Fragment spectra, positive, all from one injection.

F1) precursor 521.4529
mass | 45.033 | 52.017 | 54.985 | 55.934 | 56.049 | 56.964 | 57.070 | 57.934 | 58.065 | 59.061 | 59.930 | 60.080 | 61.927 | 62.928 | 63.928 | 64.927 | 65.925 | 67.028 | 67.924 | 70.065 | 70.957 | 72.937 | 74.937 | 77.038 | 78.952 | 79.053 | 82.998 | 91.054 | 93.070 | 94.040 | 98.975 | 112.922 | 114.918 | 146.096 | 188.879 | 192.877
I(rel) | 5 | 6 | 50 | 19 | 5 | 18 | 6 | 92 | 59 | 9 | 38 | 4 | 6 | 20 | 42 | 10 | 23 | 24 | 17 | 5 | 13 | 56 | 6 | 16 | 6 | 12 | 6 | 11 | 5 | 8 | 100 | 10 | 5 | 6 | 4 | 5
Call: Small ions: 146.096 C10H12N+, 94.040 C4H4N3+, 91.054 C7H7+, 77.038 C6H5+, 59.061 C2H7N2+, 58.065 C3H8N+, 57.070 C4H9+. Observed at 22.5 min.

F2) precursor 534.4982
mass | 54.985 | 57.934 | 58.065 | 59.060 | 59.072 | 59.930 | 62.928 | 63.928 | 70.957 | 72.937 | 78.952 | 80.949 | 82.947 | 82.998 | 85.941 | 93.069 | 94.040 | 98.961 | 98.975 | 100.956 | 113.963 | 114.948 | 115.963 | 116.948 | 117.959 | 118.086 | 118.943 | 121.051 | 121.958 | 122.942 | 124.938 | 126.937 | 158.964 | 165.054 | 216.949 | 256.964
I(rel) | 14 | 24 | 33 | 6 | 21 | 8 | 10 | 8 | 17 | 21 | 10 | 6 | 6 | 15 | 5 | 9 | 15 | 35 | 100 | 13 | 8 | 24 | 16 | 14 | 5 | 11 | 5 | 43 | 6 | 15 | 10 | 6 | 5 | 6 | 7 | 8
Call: Reads as inorganic or metal-containing ion. Estimated probability 0.80. Observed at 22.5 min.

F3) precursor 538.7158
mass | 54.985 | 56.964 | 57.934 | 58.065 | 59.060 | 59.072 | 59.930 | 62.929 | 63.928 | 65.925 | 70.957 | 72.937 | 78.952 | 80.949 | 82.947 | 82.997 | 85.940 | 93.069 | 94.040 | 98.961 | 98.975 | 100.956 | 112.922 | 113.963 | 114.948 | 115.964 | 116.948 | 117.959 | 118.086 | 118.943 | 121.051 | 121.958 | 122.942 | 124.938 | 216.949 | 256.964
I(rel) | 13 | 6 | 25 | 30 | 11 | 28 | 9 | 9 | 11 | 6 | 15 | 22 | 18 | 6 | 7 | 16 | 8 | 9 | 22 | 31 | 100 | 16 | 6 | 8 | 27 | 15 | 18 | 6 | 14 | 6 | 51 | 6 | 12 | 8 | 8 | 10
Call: Reads as inorganic or metal-containing ion. Estimated probability 0.80. Observed at 22.6 min.

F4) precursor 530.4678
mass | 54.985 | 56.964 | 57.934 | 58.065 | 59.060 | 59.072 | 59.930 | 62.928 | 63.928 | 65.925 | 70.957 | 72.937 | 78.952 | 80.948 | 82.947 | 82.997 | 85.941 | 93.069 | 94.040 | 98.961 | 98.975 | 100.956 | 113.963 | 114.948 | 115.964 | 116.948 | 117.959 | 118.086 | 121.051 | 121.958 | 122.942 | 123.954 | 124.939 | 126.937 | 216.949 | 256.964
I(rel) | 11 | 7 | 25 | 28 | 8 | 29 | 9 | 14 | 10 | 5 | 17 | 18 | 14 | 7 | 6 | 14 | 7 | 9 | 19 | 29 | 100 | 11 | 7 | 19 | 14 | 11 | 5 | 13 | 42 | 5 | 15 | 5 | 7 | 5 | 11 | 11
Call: Small ions: 118.086 C5H12NO2+, 59.060 C2H7N2+, 58.065 C3H8N+. Observed at 22.6 min.

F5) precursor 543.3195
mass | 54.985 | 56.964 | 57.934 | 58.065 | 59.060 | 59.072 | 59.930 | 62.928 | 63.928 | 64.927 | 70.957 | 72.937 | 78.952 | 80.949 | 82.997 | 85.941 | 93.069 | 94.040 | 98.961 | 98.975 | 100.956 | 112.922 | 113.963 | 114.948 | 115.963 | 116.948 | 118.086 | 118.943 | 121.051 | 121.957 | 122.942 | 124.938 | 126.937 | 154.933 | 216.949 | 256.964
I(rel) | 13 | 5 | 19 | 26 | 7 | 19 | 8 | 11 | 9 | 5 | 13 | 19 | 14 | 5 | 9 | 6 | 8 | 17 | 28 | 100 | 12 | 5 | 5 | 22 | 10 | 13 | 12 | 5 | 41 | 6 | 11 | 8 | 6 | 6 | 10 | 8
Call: Small ions: 118.086 C5H12NO2+, 94.040 C4H4N3+, 59.060 C2H7N2+. Observed at 22.6 min.

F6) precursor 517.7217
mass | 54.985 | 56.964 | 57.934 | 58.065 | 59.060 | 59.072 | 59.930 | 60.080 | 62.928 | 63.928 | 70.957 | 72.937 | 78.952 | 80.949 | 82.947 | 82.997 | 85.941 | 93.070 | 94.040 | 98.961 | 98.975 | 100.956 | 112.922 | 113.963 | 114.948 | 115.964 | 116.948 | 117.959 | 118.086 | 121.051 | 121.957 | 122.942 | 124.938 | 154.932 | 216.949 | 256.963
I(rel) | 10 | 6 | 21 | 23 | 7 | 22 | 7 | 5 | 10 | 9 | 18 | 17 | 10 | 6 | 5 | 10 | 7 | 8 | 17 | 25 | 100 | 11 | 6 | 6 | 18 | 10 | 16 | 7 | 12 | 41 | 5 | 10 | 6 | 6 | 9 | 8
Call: Reads as inorganic or metal-containing ion. Estimated probability 0.65. Observed at 22.6 min.

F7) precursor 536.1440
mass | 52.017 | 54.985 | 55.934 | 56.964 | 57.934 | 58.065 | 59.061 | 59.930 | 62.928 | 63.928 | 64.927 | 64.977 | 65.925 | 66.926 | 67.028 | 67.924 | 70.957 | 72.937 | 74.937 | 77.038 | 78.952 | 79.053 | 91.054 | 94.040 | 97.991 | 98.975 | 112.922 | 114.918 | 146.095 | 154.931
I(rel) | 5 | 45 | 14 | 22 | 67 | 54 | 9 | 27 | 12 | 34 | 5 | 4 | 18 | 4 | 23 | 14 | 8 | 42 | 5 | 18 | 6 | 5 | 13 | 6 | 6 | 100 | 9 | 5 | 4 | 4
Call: Small ions: 94.040 C4H4N3+, 91.054 C7H7+, 59.061 C2H7N2+. Observed at 22.6 min.

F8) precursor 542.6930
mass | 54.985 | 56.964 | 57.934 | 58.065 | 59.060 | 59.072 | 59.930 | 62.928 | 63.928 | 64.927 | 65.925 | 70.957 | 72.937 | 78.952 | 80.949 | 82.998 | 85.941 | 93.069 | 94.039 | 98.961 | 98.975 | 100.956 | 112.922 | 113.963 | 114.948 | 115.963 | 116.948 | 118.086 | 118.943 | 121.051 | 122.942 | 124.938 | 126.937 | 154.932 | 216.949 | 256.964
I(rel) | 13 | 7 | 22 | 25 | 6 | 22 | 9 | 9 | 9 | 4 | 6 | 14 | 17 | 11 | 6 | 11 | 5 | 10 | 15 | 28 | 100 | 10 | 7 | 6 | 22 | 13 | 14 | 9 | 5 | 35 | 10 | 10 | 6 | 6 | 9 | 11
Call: Reads as inorganic or metal-containing ion. Estimated probability 0.65. Observed at 22.6 min.

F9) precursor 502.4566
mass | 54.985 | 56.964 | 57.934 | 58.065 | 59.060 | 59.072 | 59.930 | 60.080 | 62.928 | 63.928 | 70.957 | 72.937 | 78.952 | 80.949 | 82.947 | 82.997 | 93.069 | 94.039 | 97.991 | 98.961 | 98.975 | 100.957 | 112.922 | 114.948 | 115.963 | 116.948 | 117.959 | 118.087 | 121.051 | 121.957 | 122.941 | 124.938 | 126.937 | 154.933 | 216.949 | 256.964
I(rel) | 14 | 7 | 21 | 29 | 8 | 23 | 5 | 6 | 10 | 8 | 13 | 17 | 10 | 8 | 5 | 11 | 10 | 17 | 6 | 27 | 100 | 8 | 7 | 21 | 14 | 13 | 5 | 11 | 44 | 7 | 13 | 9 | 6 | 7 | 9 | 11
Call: Small ions: 118.087 C5H12NO2+, 59.060 C2H7N2+, 58.065 C3H8N+. Observed at 22.6 min.

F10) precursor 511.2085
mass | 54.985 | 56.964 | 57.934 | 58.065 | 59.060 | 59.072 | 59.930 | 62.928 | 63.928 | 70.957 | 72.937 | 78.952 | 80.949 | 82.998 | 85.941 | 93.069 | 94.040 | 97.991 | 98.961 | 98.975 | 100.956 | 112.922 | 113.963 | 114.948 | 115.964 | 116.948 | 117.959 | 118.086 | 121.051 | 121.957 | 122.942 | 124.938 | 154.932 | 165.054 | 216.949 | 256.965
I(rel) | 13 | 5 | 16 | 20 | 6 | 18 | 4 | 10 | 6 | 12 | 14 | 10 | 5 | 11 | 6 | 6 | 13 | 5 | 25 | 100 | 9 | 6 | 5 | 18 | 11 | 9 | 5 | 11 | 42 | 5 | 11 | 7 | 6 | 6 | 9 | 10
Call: Small ions: 118.086 C5H12NO2+, 94.040 C4H4N3+, 59.060 C2H7N2+, 58.065 C3H8N+. Observed at 22.6 min.

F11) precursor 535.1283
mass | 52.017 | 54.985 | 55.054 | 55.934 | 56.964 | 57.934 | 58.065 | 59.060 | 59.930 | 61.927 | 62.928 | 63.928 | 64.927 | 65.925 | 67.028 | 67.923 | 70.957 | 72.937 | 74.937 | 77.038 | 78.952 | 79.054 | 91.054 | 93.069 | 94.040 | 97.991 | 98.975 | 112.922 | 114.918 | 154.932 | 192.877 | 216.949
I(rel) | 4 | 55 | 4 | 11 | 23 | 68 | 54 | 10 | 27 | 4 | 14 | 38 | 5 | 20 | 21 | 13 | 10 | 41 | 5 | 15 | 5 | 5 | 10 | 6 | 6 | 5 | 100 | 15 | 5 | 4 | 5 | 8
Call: Small ions: 94.040 C4H4N3+, 91.054 C7H7+, 79.054 C6H7+, 59.060 C2H7N2+, 58.065 C3H8N+. Observed at 22.6 min.

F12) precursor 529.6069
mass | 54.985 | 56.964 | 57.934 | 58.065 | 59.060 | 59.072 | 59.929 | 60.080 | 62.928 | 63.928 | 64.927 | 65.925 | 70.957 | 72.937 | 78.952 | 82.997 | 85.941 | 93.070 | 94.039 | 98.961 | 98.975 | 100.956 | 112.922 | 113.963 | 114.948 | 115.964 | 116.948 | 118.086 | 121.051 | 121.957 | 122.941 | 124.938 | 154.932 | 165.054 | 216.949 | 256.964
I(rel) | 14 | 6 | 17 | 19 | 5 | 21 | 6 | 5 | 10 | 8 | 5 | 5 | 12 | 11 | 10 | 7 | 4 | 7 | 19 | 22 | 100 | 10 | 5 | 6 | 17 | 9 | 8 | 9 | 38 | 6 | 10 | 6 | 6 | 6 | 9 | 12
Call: Reads as inorganic or metal-containing ion. Estimated probability 0.65. Observed at 22.7 min.

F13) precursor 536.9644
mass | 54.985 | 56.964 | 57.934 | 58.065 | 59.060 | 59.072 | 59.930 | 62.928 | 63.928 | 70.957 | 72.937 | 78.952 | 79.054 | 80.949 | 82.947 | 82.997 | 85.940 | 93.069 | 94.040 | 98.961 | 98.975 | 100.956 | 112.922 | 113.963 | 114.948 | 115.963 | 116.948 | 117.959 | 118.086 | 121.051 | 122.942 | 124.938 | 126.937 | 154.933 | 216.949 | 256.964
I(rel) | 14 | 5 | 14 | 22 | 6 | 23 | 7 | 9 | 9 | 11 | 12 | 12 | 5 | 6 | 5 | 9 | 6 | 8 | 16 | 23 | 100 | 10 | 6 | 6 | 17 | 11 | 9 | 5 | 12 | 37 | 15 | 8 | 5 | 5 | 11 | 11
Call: Reads as inorganic or metal-containing ion. Estimated probability 0.65. Observed at 22.7 min.

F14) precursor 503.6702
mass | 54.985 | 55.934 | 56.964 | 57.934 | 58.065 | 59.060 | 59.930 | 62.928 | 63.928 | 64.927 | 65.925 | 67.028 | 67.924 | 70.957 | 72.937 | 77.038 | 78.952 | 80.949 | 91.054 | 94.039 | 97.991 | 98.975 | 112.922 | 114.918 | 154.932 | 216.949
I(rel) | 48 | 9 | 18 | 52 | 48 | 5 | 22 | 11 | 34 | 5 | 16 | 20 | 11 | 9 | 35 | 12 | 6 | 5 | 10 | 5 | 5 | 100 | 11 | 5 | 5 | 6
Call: Reads as inorganic or metal-containing ion. Estimated probability 0.65. Observed at 22.7 min.

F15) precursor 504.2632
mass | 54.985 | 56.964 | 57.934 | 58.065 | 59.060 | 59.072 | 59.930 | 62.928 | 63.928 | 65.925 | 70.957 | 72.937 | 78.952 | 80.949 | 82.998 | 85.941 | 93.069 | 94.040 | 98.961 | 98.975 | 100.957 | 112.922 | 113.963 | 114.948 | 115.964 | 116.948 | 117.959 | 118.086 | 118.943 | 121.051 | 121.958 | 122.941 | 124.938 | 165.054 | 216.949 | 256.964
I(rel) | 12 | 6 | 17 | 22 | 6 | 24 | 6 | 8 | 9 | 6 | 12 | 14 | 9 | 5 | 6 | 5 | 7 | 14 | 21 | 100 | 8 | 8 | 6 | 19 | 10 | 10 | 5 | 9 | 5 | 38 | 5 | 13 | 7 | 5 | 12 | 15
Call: Small ions: 118.086 C5H12NO2+, 59.060 C2H7N2+, 58.065 C3H8N+. Observed at 22.7 min.

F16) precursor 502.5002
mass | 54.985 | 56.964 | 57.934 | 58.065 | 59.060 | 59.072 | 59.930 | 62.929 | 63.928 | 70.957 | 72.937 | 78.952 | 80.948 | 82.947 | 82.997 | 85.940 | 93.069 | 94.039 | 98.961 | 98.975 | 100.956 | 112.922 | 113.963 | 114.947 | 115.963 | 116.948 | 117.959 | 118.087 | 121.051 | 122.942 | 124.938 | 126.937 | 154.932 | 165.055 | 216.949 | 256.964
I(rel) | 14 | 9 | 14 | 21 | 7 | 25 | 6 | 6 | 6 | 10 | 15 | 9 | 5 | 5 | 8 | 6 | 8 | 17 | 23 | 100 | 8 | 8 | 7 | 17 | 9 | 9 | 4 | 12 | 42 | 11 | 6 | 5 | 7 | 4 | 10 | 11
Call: Small ions: 118.087 C5H12NO2+, 59.060 C2H7N2+. Observed at 22.7 min.

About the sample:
Organism listed for the study: Water
Study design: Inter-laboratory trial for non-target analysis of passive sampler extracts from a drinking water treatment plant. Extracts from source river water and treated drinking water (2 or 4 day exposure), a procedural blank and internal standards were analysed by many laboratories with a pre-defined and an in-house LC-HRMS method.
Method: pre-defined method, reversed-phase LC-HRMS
Material: river water passive sampler extract
